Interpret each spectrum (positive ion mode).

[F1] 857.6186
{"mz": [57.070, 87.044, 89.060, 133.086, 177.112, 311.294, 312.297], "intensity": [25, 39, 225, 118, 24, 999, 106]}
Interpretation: Best ion formula, uncertain: C44H89O15+. tR 505 s.
Fragment ions: 311.294: C20H39O2+; 89.060: C4H9O2+

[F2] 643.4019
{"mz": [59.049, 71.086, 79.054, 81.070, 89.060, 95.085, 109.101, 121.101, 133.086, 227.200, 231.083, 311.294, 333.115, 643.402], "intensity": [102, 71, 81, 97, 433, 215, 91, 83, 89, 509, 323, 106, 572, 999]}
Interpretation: Fragments with one fitting formula: 121.101 C9H13+, 109.101 C8H13+, 95.085 C7H11+, 89.060 C4H9O2+, 81.070 C6H9+, 79.054 C6H7+, 71.086 C5H11+, 59.049 C3H7O+. Commonly read as 89.060 (polyethylene glycol unit), though other structures fit. tR 506 s.

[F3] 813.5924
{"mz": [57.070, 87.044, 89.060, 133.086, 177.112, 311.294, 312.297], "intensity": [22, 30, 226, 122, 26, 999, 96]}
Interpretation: Tentatively CCCCCCCCCCCCCCCCCC(=O)OCCOCCOCCOCCOCCOCCOCCOCCOCCOCCOCCOCCO or a related isomer (C42H84O14, [M+H]+). Class: Fatty Acyls. tR 506 s.
Structure candidates for C42H84O14 [M+H]+, most likely first: 0.68 CCCCCCCCCCCCCCCCCC(=O)OCCOCCOCCOCCOCCOCCOCCOCCOCCOCCOCCOCCO; 0.32 not listed
Fragment ions: 311.294: C20H39O2+; 89.060: C4H9O2+

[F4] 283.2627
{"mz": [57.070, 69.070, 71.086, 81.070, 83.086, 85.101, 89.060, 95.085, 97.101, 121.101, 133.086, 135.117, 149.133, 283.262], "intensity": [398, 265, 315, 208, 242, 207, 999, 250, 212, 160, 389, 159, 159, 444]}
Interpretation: A weak lead: FA 18:1, C18H34O2, [M+H]+. tR 506 s.
Fragment ions: 283.262: precursor; 149.133: C11H17+ loss of C7H18O2; 135.117: C10H15+ loss of C8H20O2; 121.101: C9H13+ loss of C9H22O2; 97.101: C7H13+ loss of C11H22O2; 95.085: C7H11+ loss of C11H24O2; 85.101: C6H13+ loss of C12H22O2; 83.086: C6H11+; 81.070: C6H9+; 71.086: C5H11+; 69.070: C5H9+; 57.070: C4H9+

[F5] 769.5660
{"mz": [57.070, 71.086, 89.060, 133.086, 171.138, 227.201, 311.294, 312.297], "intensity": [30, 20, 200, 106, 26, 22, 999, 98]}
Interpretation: Tentatively CCCCCCCCCCCCCCCCCC(=O)OCCOCCOCCOCCOCCOCCOCCOCCOCCOCCOCCO or a related isomer (C40H80O13, [M+H]+). tR 507 s.
Structure candidates for C40H80O13 [M+H]+, most likely first: 0.67 CCCCCCCCCCCCCCCCCC(=O)OCCOCCOCCOCCOCCOCCOCCOCCOCCOCCOCCO; 0.33 not listed
Fragment ions: 311.294: C20H39O2+; 89.060: C4H9O2+

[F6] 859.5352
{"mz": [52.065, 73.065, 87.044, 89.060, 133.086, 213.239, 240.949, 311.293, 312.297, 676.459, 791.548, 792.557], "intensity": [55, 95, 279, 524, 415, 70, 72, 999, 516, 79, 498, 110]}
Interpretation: Fragments with one fitting formula: 89.060 C4H9O2+, 87.044 C4H7O2+, 73.065 C4H9O+. Commonly read as 89.060 (polyethylene glycol unit), though other structures fit. tR 508 s.

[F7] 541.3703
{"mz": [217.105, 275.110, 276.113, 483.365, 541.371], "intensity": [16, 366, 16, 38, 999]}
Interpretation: Likely CCCCCCCCCCCCCCCCCC(=O)OCCOCCOCCOCCOCC(=O)O or a close isomer (C28H54O8, [M+Na]+). Class: Carboxylic acids and derivatives. tR 509 s.
Structure candidates for C28H54O8 [M+Na]+, most likely first: 0.79 CCCCCCCCCCCCCCCCCC(=O)OCCOCCOCCOCCOCC(=O)O; 0.21 not listed
Fragment ions: 541.371: precursor; 483.365: C26H52NaO6+ loss of C2H2O2; 275.110: C10H20NaO7+; 217.105: C8H18NaO5+

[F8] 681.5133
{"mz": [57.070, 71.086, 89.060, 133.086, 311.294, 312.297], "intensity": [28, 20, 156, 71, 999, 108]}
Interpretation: Tentatively CCCCCCCCCCCCCCCCCC(=O)OCCOCCOCCOCCOCCOCCOCCOCCOCCO or a related isomer (C36H72O11, [M+H]+). Class: Fatty Acyls. tR 509 s.
Structure candidates for C36H72O11 [M+H]+, most likely first: 0.68 CCCCCCCCCCCCCCCCCC(=O)OCCOCCOCCOCCOCCOCCOCCOCCOCCO; 0.32 not listed
Fragment ions: 311.294: C20H39O2+; 89.060: C4H9O2+

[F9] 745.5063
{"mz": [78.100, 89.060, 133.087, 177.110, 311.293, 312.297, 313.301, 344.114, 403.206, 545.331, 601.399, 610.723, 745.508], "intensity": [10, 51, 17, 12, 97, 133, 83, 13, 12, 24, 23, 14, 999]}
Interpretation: Best ion formula, uncertain: C38H74NaO12+. tR 511 s.

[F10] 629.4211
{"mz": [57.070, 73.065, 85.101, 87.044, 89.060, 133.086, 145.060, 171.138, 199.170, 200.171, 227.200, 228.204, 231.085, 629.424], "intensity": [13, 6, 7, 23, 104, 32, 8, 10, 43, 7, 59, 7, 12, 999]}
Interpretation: Tentatively CCCCCCCCCCCCCCCCCC(=O)OCCOCCOCCOCCOCCOCCOCC(=O)O or a related isomer (C32H62O10, [M+Na]+). This scan alone may not settle the call. tR 512 s.
Structure candidates for C32H62O10 [M+Na]+, most likely first: 0.66 CCCCCCCCCCCCCCCCCC(=O)OCCOCCOCCOCCOCCOCCOCC(=O)O; 0.34 not listed
Fragment ions: 629.424: precursor; 227.200: C14H27O2+; 199.170: C12H23O2+; 171.138: C10H19O2+; 89.060: C4H9O2+; 87.044: C4H7O2+; 85.101: C6H13+; 73.065: C4H9O+; 57.070: C4H9+

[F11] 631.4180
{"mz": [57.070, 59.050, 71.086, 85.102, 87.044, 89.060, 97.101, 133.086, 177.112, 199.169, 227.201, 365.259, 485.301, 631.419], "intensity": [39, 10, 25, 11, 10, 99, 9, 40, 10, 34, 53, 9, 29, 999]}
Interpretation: Fragments with one fitting formula: 97.101 C7H13+, 89.060 C4H9O2+, 87.044 C4H7O2+, 85.102 C6H13+, 71.086 C5H11+, 59.050 C3H7O+, 57.070 C4H9+. Commonly read as 89.060 (polyethylene glycol unit), though other structures fit. tR 513 s.

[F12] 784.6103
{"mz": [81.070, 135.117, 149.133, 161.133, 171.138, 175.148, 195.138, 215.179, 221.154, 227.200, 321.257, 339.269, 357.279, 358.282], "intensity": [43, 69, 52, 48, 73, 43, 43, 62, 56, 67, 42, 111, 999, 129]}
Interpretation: Best ion formula, uncertain: C48H82NO7+. tR 516 s.
Structure candidates for C48H78O7 [M+NH4]+, most likely first: 0.15 CC(CCC(=O)O)C1CCC2C3C(O)CC4CC(OC(=O)CCC(C)C5CCC6C7CCC8CC(O)CCC8(C)C7CC(O)C56C)CCC4(C)C3CCC12C; 0.12 CC(CCC(=O)OC1CCC2(C)C(C1)CC(O)C1C2CCC2(C)C(C(C)CCC(=O)O)CCC12)C1CCC2C3C(O)CC4CC(O)CCC4(C)C3CCC12C; 0.03 CC(CCC(=O)OC(=O)CCC(C)C1CCC2C3C(O)CC4CC(O)CCC4(C)C3CCC12C)C1CCC2C3C(O)CC4CC(O)CCC4(C)C3CCC12C; 0.70 not listed
Fragment ions: 357.279: C24H37O2+; 339.269: C24H35O+; 321.257: C24H33+; 227.200: C14H27O2+; 221.154: C14H21O2+; 215.179: C16H23+; 195.138: C12H19O2+; 175.148: C13H19+; 171.138: C10H19O2+; 161.133: C12H17+; 149.133: C11H17+; 135.117: C10H15+; 81.070: C6H9+

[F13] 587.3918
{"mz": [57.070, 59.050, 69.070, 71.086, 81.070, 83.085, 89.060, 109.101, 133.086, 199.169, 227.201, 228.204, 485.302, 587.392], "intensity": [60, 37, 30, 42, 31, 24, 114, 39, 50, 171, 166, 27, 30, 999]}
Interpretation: Fragments with one fitting formula: 109.101 C8H13+, 89.060 C4H9O2+, 83.085 C6H11+, 81.070 C6H9+, 71.086 C5H11+, 69.070 C5H9+, 59.050 C3H7O+, 57.070 C4H9+. Commonly read as 89.060 (polyethylene glycol unit), though other structures fit. Formula candidates: C33H56NaO7+, score 0.23; C35H55O7+, score 0.15. tR 516 s.

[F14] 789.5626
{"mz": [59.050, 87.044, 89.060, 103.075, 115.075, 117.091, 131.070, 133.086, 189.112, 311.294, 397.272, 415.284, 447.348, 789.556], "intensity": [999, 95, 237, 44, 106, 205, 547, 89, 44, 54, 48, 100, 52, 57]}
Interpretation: C48H78NaO7+; most likely C48H78O7 as [M+Na]+. No structure assigned. This ion alone may not settle the call. tR 517 s.
Fragment ions: 789.556: precursor; 447.348: C28H47O4+; 415.284: C26H39O4+; 311.294: C20H39O2+; 189.112: C9H17O4+; 131.070: C6H11O3+; 117.091: C6H13O2+; 115.075: C6H11O2+; 103.075: C5H11O2+; 87.044: C4H7O2+; 59.050: C3H7O+

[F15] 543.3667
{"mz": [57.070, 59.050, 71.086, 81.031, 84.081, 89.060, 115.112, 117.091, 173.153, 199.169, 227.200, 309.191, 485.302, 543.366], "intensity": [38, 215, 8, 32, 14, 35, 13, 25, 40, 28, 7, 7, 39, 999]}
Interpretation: Fragments with one fitting formula: 117.091 C6H13O2+, 115.112 C7H15O+, 89.060 C4H9O2+, 84.081 C5H10N+, 59.050 C3H7O+, 57.070 C4H9+. Commonly read as 89.060 (polyethylene glycol unit), though other structures fit. tR 517 s.

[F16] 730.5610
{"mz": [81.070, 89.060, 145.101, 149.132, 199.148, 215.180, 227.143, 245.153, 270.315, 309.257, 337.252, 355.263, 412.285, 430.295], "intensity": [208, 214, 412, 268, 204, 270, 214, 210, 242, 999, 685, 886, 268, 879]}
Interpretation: C44H76NO7+; most likely C44H75NO7 as [M+H]+. No structure assigned. Class: Steroids and steroid derivatives. tR 517 s.
Structure candidates for C44H75NO7 [M+H]+, most likely first: 0.22 CCCCCCC(O)CCCCCCCCCCC(=O)OC1CCC2(C)C(CCC3C2CC(=O)C2(C)C(C(C)CCC(=O)NCC(=O)O)CCC32)C1 (in silico); 0.78 not listed
Fragment ions: 430.295: C26H40NO4+; 412.285: C26H38NO3+; 355.263: C24H35O2+; 337.252: C24H33O+; 309.257: C23H33+; 270.315: C18H40N+; 245.153: C16H21O2+; 227.143: C16H19O+; 215.180: C16H23+; 199.148: C15H19+; 149.132: C11H17+; 145.101: C11H13+; 81.070: C6H9+

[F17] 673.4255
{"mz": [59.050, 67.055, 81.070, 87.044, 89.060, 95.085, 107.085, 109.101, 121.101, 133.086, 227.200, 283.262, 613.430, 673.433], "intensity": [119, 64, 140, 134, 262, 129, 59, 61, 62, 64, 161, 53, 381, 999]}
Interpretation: Fragments with one fitting formula: 121.101 C9H13+, 109.101 C8H13+, 107.085 C8H11+, 95.085 C7H11+, 89.060 C4H9O2+, 87.044 C4H7O2+, 81.070 C6H9+, 67.055 C5H7+, 59.050 C3H7O+. Commonly read as 89.060 (polyethylene glycol unit), though other structures fit. Formula candidates: C34H61N2O11+, score 0.13. tR 518 s.

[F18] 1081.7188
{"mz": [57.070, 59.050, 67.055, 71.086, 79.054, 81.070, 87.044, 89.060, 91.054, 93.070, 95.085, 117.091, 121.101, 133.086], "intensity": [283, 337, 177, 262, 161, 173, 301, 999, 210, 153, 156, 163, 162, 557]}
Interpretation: Fragments with one fitting formula: 121.101 C9H13+, 117.091 C6H13O2+, 95.085 C7H11+, 93.070 C7H9+, 91.054 C7H7+, 89.060 C4H9O2+, 87.044 C4H7O2+, 81.070 C6H9+, 79.054 C6H7+, 71.086 C5H11+, 67.055 C5H7+, 59.050 C3H7O+, 57.070 C4H9+. Commonly read as 91.054 (benzyl or tropylium), 89.060 (polyethylene glycol unit), though other structures fit. tR 520 s.

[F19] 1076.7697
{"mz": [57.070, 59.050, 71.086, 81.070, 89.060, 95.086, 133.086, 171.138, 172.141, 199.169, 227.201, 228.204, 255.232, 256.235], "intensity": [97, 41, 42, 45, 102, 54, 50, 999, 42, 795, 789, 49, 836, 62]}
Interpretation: Fragments with one fitting formula: 171.138 C10H19O2+, 95.086 C7H11+, 89.060 C4H9O2+, 57.070 C4H9+. tR 520 s.

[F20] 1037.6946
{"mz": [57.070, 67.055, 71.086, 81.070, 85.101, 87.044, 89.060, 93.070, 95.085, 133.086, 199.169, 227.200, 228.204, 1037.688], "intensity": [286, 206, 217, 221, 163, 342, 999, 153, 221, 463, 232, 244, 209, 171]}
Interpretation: Fragments with one fitting formula: 95.085 C7H11+, 93.070 C7H9+, 89.060 C4H9O2+, 87.044 C4H7O2+, 85.101 C6H13+, 81.070 C6H9+, 71.086 C5H11+, 67.055 C5H7+, 57.070 C4H9+. Commonly read as 89.060 (polyethylene glycol unit), though other structures fit. tR 521 s.

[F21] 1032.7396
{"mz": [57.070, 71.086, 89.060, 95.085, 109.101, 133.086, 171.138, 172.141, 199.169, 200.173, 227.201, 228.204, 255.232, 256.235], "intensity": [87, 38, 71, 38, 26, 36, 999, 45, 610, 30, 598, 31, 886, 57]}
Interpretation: Fragments with one fitting formula: 171.138 C10H19O2+, 89.060 C4H9O2+, 57.070 C4H9+. tR 522 s.

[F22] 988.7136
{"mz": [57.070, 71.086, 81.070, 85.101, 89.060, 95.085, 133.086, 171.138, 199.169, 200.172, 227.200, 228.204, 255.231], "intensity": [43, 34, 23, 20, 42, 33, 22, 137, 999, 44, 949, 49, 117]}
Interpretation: C50H102NO17+; most likely C50H98O17 as [M+NH4]+. No structure assigned. tR 524 s.
Structure candidates for C50H98O17 [M+NH4]+, most likely first: 0.16 CCCCCCCCCCCC(=O)OCCOCCOCCOCCOCCOCCOCCOCCOCCOCCOCCOCCOCCOCCOC(=O)CCCCCCCCC (in silico); 0.84 not listed
Fragment ions: 255.231: C16H31O2+; 227.200: C14H27O2+; 199.169: C12H23O2+; 171.138: C10H19O2+; 89.060: C4H9O2+; 57.070: C4H9+

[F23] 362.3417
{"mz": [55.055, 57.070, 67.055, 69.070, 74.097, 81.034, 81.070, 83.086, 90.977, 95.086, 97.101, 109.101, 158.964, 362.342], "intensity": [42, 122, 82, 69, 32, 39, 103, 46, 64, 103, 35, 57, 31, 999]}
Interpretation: C24H44NO+; most likely C24H43NO as [M+H]+. No structure assigned. Class: Fatty Acyls. tR 525 s.
Fragment ions: 362.342: precursor; 109.101: C8H13+; 97.101: C7H13+; 95.086: C7H11+; 83.086: C6H11+; 81.070: C6H9+; 81.034: C5H5O+; 74.097: C4H12N+; 69.070: C5H9+; 67.055: C5H7+; 57.070: C4H9+; 55.055: C4H7+

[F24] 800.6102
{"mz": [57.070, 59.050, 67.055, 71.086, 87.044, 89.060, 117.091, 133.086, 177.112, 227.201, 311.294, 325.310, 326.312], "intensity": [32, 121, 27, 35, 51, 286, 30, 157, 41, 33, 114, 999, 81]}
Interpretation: C41H86NO13+; most likely C41H82O13 as [M+NH4]+. No structure assigned. This scan alone may not settle the call. tR 525 s.
Fragment ions: 325.310: C21H41O2+; 311.294: C20H39O2+; 177.112: C8H17O4+; 89.060: C4H9O2+; 87.044: C4H7O2+; 59.050: C3H7O+

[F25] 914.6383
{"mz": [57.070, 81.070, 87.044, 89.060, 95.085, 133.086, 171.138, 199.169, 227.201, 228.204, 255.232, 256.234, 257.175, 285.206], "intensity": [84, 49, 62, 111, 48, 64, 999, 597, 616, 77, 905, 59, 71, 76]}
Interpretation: Fragments with one fitting formula: 171.138 C10H19O2+, 89.060 C4H9O2+, 87.044 C4H7O2+, 57.070 C4H9+. tR 526 s.

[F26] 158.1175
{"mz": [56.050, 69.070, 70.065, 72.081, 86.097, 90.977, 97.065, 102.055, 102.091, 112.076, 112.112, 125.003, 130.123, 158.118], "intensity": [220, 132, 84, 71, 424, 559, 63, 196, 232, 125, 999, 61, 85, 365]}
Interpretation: C8H16NO2+; most likely C8H15NO2 as [M+H]+. No structure assigned. Class: Carboxylic acids and derivatives. tR 526 s.
Structure candidates for C8H15NO2 [M+H]+, most likely first: 0.07 2-(ethenylamino)-4-methylpentanoic acid, C=CNC(CC(C)C)C(=O)O; 0.07 2-methyl-4-(2-methylpropyl)-1,3-oxazolidin-5-one, CC(C)CC1NC(C)OC1=O; 0.86 not listed
Fragment ions: 158.118: precursor; 130.123: C7H16NO+ loss of CO; 112.112: C7H14N+ loss of CH2O2; 112.076: C6H10NO+ loss of C2H6O; 102.091: C5H12NO+ loss of C3H4O; 102.055: C4H8NO2+ loss of C4H8; 97.065: C6H9O+ loss of C2H7NO; 86.097: C5H12N+ loss of C3H4O2; 72.081: C4H10N+ loss of C4H6O2; 70.065: C4H8N+ loss of C4H8O2; 69.070: C5H9+ loss of C3H7NO2; 56.050: C3H6N+ loss of C5H10O2

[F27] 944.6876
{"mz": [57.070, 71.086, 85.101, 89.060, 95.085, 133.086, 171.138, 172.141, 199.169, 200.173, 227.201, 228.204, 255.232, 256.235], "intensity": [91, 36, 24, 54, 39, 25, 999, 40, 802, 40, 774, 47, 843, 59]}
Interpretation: C48H98NO16+; most likely C48H94O16 as [M+NH4]+. No structure assigned. Class: Glycerolipids. tR 527 s.
Structure candidates for C48H94O16 [M+NH4]+, most likely first: 0.11 CCCCCCCCCCCCCC(=O)OCCOCCOCCOCCOCCOCCOCCOCCOCCOCCOCCOCCOCCOC(=O)CCCCCCC (in silico); 0.10 CCCCCCCCCCCC(=O)OCCOCCOCCOCCOCCOCCOCCOCCOCCOCCOCCOCCOCCOC(=O)CCCCCCCCC (in silico); 0.79 not listed
Fragment ions: 255.232: C16H31O2+; 227.201: C14H27O2+; 199.169: C12H23O2+; 171.138: C10H19O2+; 89.060: C4H9O2+; 57.070: C4H9+

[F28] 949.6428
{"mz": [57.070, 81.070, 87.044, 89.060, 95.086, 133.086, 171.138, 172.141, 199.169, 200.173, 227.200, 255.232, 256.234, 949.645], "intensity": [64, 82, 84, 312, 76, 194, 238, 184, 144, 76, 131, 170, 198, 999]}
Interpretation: C48H94NaO16+; most likely C48H94O16 as [M+Na]+. No structure assigned. This ion alone may not settle the call. tR 527 s.
Fragment ions: 949.645: precursor; 255.232: C16H31O2+; 227.200: C14H27O2+; 199.169: C12H23O2+; 171.138: C10H19O2+; 95.086: C7H11+; 89.060: C4H9O2+; 87.044: C4H7O2+; 81.070: C6H9+; 57.070: C4H9+

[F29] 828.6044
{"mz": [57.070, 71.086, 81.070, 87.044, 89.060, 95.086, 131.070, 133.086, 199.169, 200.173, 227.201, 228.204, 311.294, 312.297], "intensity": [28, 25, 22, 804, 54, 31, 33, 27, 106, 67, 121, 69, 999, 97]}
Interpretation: Tentatively CCCCCCCCCCCCCCCCCC(=O)OCCOCCOCCOCCOCCOCCOCCOCCOCCOCCOCCOC(C)=O or a related isomer (C42H82O14, [M+NH4]+). tR 527 s.
Structure candidates for C42H82O14 [M+NH4]+, most likely first: 0.64 CCCCCCCCCCCCCCCCCC(=O)OCCOCCOCCOCCOCCOCCOCCOCCOCCOCCOCCOC(C)=O; 0.05 CCCCCCCCCCCCCCCCCC(=O)OCCOCCOCCOCCOCCOCCOCCOCCOCCOCCOCCC(=O)OC; 0.31 not listed
Fragment ions: 311.294: C20H39O2+; 227.201: C14H27O2+; 199.169: C12H23O2+; 89.060: C4H9O2+; 87.044: C4H7O2+

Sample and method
Source: Homo sapiens
MS platform: Q Exactive
Study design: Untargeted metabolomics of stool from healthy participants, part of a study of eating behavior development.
Run details: method: C18 RP-UHPLC, Q Exactive, positive mode; clinical group: healthy; material: stool; extract: ethanol-water (9:1)
Data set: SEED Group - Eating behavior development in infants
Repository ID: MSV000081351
